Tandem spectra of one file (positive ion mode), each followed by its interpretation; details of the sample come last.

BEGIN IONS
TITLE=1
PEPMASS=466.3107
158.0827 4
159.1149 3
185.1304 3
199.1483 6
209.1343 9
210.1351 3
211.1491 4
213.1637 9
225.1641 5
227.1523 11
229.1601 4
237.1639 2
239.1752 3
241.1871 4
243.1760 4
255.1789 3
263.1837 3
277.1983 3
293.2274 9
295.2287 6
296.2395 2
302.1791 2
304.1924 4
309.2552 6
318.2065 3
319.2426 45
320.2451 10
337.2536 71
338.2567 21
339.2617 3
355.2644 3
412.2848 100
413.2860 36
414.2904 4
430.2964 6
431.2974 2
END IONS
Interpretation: [M+H]+ of C26H43NO6; best candidate, uncertain: glycocholic acid, CC(CCC(=O)NCC(=O)O)C1CCC2C3C(O)CC4CC(O)CCC4(C)C3CC(O)C12C. Likely class: Steroids and steroid derivatives. RT 83 s.
Annotated peaks: m/z 430.2964 C26H40NO4+ loss of 2 H2O | m/z 412.2848 C26H38NO3+ loss of 3 H2O | m/z 337.2536 C24H33O+ | m/z 319.2426 C24H31+ | m/z 309.2552 C23H33+ | m/z 295.2287 C18H31O3+ | m/z 225.1641 C17H21+ | m/z 213.1637 C16H21+ | m/z 211.1491 C16H19+ | m/z 209.1343 C16H17+ | m/z 199.1483 C15H19+
Candidates for C26H43NO6 [M+H]+, with the chance of each: glycocholic acid, CC(CCC(=O)NCC(=O)O)C1CCC2C3C(O)CC4CC(O)CCC4(C)C3CC(O)C12C 0.55 | CC(CCC(=O)NCC(=O)O)C1CCC2C3(O)CCC4CC(O)CCC4(C)C3CC(O)C12C 0.13 | CC(CCC(=O)NCC(=O)O)C1CCC2C3CC(O)C4CC(O)CCC4(C)C3CC(O)C12C 0.03 | not listed 0.29

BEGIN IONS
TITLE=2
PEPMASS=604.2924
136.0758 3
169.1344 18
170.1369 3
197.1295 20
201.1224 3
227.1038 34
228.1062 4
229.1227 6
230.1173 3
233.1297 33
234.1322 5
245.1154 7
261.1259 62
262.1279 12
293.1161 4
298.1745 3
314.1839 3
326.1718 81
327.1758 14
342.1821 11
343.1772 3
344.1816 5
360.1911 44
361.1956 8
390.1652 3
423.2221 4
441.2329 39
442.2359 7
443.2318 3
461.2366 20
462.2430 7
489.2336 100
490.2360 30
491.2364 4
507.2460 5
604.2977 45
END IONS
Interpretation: [M+H]+ of C29H41N5O9; a weak lead is beta-casochemotide-1, CC(C)C(NC(=O)C1CCCN1C(=O)C(N)Cc1ccc(O)cc1)C(=O)NC(CCC(=O)O)C(=O)N1CCCC1C(=O)O or something close to it. A better scan would help confirm this. RT 71 s.
Annotated peaks: m/z 604.2977 precursor | m/z 507.2460 C24H35N4O8+ loss of C5H7NO | m/z 489.2336 C24H33N4O7+ | m/z 461.2366 C23H33N4O6+ | m/z 342.1821 C19H24N3O3+ | m/z 229.1227 C15H17O2+ | m/z 227.1038 C10H15N2O4+ | m/z 197.1295 C10H17N2O2+ | m/z 169.1344 C9H17N2O+
Candidates for C29H41N5O9 [M+H]+, with the chance of each: beta-casochemotide-1, CC(C)C(NC(=O)C1CCCN1C(=O)C(N)Cc1ccc(O)cc1)C(=O)NC(CCC(=O)O)C(=O)N1CCCC1C(=O)O 0.54 | not listed 0.46

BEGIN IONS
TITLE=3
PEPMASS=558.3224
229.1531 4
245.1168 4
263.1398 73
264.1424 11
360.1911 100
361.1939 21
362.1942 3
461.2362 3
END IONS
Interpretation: [M+H]+ of C29H43N5O6; probably CC(C)C(N)C(=O)NC(C(=O)N1CCCC1C(=O)N1CCCC1C(=O)NC(Cc1ccccc1)C(=O)O)C(C)C or a near isomer. RT 80 s.
Annotated peaks: m/z 263.1398 C14H19N2O3+
Candidates for C29H43N5O6 [M+H]+, with the chance of each: CC(C)C(N)C(=O)NC(C(=O)N1CCCC1C(=O)N1CCCC1C(=O)NC(Cc1ccccc1)C(=O)O)C(C)C 0.77 | not listed 0.23

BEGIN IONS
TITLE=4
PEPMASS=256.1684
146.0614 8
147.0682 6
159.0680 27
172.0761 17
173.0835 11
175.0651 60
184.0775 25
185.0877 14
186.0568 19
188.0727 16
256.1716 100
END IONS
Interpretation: Ion formula C17H22NO+; adduct and structure open. May be an in-source fragment. RT 115 s.

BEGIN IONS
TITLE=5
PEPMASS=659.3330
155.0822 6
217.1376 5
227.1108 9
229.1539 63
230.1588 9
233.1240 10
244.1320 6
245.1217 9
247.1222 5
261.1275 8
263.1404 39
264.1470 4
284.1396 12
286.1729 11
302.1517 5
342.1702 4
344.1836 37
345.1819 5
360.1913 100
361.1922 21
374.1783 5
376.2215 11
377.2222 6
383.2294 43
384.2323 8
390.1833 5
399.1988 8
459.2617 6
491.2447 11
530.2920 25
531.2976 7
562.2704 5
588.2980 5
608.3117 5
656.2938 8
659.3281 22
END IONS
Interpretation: Tentative composition C32H47N6O9+. A better scan would help confirm this. RT 78 s.
Annotated peaks: m/z 530.2920 C27H40N5O6+ | m/z 284.1396 C16H18N3O2+ | m/z 247.1222 C17H15N2+ | m/z 233.1240 C8H17N4O4+ | m/z 229.1539 C11H21N2O3+ | m/z 155.0822 C7H11N2O2+
Candidates for C32H46N6O9 [M+H]+, with the chance of each: CC(N)C(=O)N1CCCC1C(=O)NC(Cc1ccccc1)C(=O)N1CCCC1C(=O)NC(CCC(=O)O)C(=O)NC(C(=O)O)C(C)C (in silico) 0.12 | not listed 0.88

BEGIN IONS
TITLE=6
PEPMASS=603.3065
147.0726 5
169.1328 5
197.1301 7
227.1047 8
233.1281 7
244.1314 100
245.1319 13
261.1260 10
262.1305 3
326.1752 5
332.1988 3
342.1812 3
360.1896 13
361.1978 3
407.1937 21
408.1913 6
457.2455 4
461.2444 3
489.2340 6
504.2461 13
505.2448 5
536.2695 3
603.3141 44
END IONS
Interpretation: [M+H]+ of C29H42N6O8; probably CC(C)C(N)C(=O)N1CCCC1C(=O)NC(Cc1ccc(O)cc1)C(=O)N1CCCC1C(=O)NC(CCC(N)=O)C(=O)O or a near isomer. Likely class: Polypeptides. RT 36 s.
Annotated peaks: m/z 603.3141 precursor | m/z 504.2461 C24H34N5O7+ loss of C5H9NO | m/z 489.2340 C24H33N4O7+ | m/z 326.1752 C20H24NO3+ | m/z 233.1281 C13H17N2O2+ | m/z 169.1328 C9H17N2O+
Candidates for C29H42N6O8 [M+H]+, with the chance of each: CC(C)C(N)C(=O)N1CCCC1C(=O)NC(Cc1ccc(O)cc1)C(=O)N1CCCC1C(=O)NC(CCC(N)=O)C(=O)O 0.73 | not listed 0.27

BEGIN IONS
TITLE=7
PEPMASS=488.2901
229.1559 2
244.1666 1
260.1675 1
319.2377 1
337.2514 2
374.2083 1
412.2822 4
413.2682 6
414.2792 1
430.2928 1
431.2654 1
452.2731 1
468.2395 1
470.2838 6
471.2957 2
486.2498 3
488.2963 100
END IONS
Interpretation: [M+Na]+ of C26H43NO6; best candidate, uncertain: glycocholic acid, CC(CCC(=O)NCC(=O)O)C1CCC2C3C(O)CC4CC(O)CCC4(C)C3CC(O)C12C. Likely class: Steroids and steroid derivatives. RT 89 s.
Annotated peaks: m/z 488.2963 precursor | m/z 470.2838 C26H41NNaO5+ loss of H2O | m/z 260.1675 C16H22NO2+ | m/z 244.1666 C14H23NNaO+
Candidates for C26H43NO6 [M+Na]+, with the chance of each: glycocholic acid, CC(CCC(=O)NCC(=O)O)C1CCC2C3C(O)CC4CC(O)CCC4(C)C3CC(O)C12C 0.55 | CC(CCC(=O)NCC(=O)O)C1CCC2C3CC(O)C4CC(O)CCC4(C)C3CC(O)C12C 0.04 | not listed 0.41

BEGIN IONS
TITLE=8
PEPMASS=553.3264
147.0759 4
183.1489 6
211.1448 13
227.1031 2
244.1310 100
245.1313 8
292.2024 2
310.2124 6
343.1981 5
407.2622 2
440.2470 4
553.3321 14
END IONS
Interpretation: [M+H]+ of C26H44N6O7; a weak lead is CC(C)CC(N)C(=O)N1CCCC1C(=O)NC(C(=O)N1CCCC1C(=O)NC(CCC(N)=O)C(=O)O)C(C)C or something close to it. RT 41 s.
Annotated peaks: m/z 553.3321 precursor | m/z 310.2124 C16H28N3O3+ | m/z 211.1448 C11H19N2O2+ | m/z 183.1489 C10H19N2O+
Candidates for C26H44N6O7 [M+H]+, with the chance of each: CC(C)CC(N)C(=O)N1CCCC1C(=O)NC(C(=O)N1CCCC1C(=O)NC(CCC(N)=O)C(=O)O)C(C)C 0.54 | CCC(C)C(N)C(=O)N1CCCC1C(=O)NC(C(=O)N1CCCC1C(=O)NC(CCC(N)=O)C(=O)O)C(C)C (in silico) 0.07 | not listed 0.39

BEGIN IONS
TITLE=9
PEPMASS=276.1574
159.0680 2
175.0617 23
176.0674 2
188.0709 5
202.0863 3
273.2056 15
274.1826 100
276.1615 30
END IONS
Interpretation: Likely formula C16H21NO3 ([M+H]+, ion C16H22NO3+). Some main peaks are unassigned, so the spectrum may be mixed. RT 118 s.

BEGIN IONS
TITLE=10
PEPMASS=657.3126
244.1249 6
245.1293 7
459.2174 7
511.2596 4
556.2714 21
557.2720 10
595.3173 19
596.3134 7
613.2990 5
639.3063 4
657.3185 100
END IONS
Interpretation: Likely formula C30H46N6O9 ([M+Na]+, ion C30H46N6NaO9+). RT 48 s.
Annotated peaks: m/z 657.3185 precursor | m/z 639.3063 C30H44N6NaO8+ loss of H2O

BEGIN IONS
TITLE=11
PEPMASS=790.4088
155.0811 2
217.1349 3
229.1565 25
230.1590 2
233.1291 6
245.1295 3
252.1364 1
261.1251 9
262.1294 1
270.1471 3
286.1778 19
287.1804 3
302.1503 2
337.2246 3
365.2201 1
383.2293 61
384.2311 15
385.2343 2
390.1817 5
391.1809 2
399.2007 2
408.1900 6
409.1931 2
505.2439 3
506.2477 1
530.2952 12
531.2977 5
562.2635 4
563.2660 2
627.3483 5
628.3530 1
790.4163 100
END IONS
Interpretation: [M+H]+ of C41H55N7O9; probably CCC(C)C(NC(=O)C1CCCN1C(=O)CNC(=O)C1CCCN1C(=O)C(Cc1ccccc1)NC(=O)C1CCCN1C(=O)C(N)Cc1ccc(O)cc1)C(=O)O or a near isomer. RT 80 s.
Annotated peaks: m/z 790.4163 precursor | m/z 233.1291 C13H17N2O2+ | m/z 217.1349 C13H17N2O+
Candidates for C41H55N7O9 [M+H]+, with the chance of each: CCC(C)C(NC(=O)C1CCCN1C(=O)CNC(=O)C1CCCN1C(=O)C(Cc1ccccc1)NC(=O)C1CCCN1C(=O)C(N)Cc1ccc(O)cc1)C(=O)O 0.71 | not listed 0.29

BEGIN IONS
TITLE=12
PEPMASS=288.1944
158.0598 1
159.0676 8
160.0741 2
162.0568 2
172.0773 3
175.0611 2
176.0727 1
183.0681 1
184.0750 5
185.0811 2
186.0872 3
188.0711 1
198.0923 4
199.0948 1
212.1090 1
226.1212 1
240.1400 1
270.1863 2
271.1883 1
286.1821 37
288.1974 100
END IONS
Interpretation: Ion formula C18H26NO2+; adduct and structure open. RT 124 s.

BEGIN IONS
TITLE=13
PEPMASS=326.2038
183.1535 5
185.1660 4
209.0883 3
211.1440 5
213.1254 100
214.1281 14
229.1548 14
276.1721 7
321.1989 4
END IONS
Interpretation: [M+H]+ of C16H27N3O4; a weak lead is Ile-Pro-Pro, CCC(C)C(N)C(=O)N1CCCC1C(=O)N1CCCC1C(=O)O or something close to it. RT 32 s.
Annotated peaks: m/z 276.1721 C15H22N3O2+ loss of CH6O2 | m/z 229.1548 C11H21N2O3+ loss of C5H7NO | m/z 211.1440 C11H19N2O2+ | m/z 185.1660 C10H21N2O+
Candidates for C16H27N3O4 [M+H]+, with the chance of each: Ile-Pro-Pro, CCC(C)C(N)C(=O)N1CCCC1C(=O)N1CCCC1C(=O)O 0.39 | Leu-Pro-Pro, CC(C)CC(N)C(=O)N1CCCC1C(=O)N1CCCC1C(=O)O 0.24 | not listed 0.37

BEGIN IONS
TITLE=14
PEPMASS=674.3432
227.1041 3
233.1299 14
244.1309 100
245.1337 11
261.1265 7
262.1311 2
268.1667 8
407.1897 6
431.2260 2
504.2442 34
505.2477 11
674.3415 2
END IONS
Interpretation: [M+H]+ of C32H47N7O9; a weak lead is CC(N)C(=O)NC(C(=O)N1CCCC1C(=O)NC(Cc1ccc(O)cc1)C(=O)N1CCCC1C(=O)NC(CCC(N)=O)C(=O)O)C(C)C or something close to it. RT 68 s.
Annotated peaks: m/z 261.1265 C19H17O+
Candidates for C32H47N7O9 [M+H]+, with the chance of each: CC(N)C(=O)NC(C(=O)N1CCCC1C(=O)NC(Cc1ccc(O)cc1)C(=O)N1CCCC1C(=O)NC(CCC(N)=O)C(=O)O)C(C)C 0.50 | not listed 0.50

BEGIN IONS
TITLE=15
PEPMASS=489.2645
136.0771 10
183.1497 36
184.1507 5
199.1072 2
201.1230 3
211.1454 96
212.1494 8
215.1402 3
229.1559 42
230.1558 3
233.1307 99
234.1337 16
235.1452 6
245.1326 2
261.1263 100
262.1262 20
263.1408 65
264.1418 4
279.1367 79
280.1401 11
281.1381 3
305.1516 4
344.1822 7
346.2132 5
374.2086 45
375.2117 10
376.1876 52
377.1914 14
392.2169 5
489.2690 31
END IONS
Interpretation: [M+H]+ of C25H36N4O6; a weak lead is CC(C)CC(N)C(=O)N1CCCC1C(=O)NC(Cc1ccc(O)cc1)C(=O)N1CCCC1C(=O)O or something close to it. Likely class: Polypeptides. RT 74 s.
Annotated peaks: m/z 489.2690 precursor | m/z 392.2169 C20H30N3O5+ loss of C5H7NO | m/z 374.2086 C20H28N3O4+ | m/z 305.1516 C16H21N2O4+ | m/z 262.1262 C11H20NO6+ | m/z 235.1452 C13H19N2O2+ | m/z 229.1559 C11H21N2O3+ | m/z 211.1454 C11H19N2O2+ | m/z 183.1497 C10H19N2O+ | m/z 136.0771 C8H10NO+
Candidates for C25H36N4O6 [M+H]+, with the chance of each: CC(C)CC(N)C(=O)N1CCCC1C(=O)NC(Cc1ccc(O)cc1)C(=O)N1CCCC1C(=O)O 0.38 | CCC(C)C(N)C(=O)N1CCCC1C(=O)NC(Cc1ccc(O)cc1)C(=O)N1CCCC1C(=O)O (in silico) 0.06 | not listed 0.56

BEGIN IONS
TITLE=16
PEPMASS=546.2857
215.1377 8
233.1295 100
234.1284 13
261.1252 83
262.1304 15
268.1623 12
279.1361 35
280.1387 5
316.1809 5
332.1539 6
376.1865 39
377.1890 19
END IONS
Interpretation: [M+H]+ of C27H39N5O7; a weak lead is CC(N)C(=O)NC(C(=O)N1CCCC1C(=O)NC(Cc1ccc(O)cc1)C(=O)N1CCCC1C(=O)O)C(C)C or something close to it. Likely class: Polypeptides. RT 46 s.
Annotated peaks: m/z 332.1539 C12H22N5O6+ | m/z 316.1809 C9H26N5O7+ | m/z 268.1623 C8H22N5O5+ | m/z 234.1284 C17H16N+ | m/z 233.1295 C13H17N2O2+
Candidates for C27H39N5O7 [M+H]+, with the chance of each: CC(N)C(=O)NC(C(=O)N1CCCC1C(=O)NC(Cc1ccc(O)cc1)C(=O)N1CCCC1C(=O)O)C(C)C 0.62 | not listed 0.38

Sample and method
Organism or sample type: Pseudomonas
Mass spectrometer: micrOTOF-Q II
Preparation in this study: Isolates cultured and extracted; LC-MS/MS on a Bruker micrOTOF-Q II.
Sample: method: micrOTOF-Q II LC-MS/MS
Project: 262 Pseudomonas Collection
Tags: Pseudomonas, Natural Prodcuts, Specialized Metabolites
MassIVE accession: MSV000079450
